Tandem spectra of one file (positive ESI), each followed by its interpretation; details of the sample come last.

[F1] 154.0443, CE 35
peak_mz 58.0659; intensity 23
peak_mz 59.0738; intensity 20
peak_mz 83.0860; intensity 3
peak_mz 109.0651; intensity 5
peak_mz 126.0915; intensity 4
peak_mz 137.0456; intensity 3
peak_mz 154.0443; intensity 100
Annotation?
By mass alone: 109.0651 C7H9O+. No formula scored well. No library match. Retention time: 0.2 min.

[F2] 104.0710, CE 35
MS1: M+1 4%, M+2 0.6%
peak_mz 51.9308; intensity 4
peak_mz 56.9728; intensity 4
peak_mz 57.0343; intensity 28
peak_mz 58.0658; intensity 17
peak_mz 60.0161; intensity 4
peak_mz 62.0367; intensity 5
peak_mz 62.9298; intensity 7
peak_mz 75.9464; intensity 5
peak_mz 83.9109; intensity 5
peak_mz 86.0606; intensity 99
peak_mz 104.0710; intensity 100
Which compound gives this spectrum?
Likely 3-aminoisobutanoic acid, CC(CN)C(=O)O (C4H9NO2, [M+H]+). Confidence 0.79. Retention time: 0.2 min.
Fragment ions: 57.0343 = C3H5O+ loss of CH5NO; 58.0658 = C3H8N+ loss of CH2O2; 86.0606 = C4H8NO+ loss of H2O; 104.0710 = C4H10NO2+ (precursor)
Chance of each structure for C4H9NO2 [M+H]+: 3-aminoisobutanoic acid, CC(CN)C(=O)O (79%); not listed (21%)

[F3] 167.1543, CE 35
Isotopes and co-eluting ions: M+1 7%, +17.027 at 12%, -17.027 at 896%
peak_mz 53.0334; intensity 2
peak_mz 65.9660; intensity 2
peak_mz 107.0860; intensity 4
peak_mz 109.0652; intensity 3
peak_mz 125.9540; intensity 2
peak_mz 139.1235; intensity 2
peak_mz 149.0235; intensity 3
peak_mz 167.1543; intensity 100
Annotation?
Tentative composition C10H19N2+. A better scan would help confirm this. Retention time: 0.2 min.

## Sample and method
Instrument: Q Exactive
Preparation in this study: Particulate cells on PVDF filters extracted by mechanical and chemical disruption; ZIC-pHILIC column, polarity switching, Q Exactive HF-X Orbitrap, DDA, 60,000 resolution, m/z 60-900.
Sample: dose: 90 nM; setting: Puget Sound seawater, 8 m depth, summer; time: 0 hours; treatment: 13C7,15N-labelled homarine; material: marine particulate matter on filter; method: HILIC positive mode DDA; latitude and longitude as deposited: 48.15 N, 123.01 W
Title: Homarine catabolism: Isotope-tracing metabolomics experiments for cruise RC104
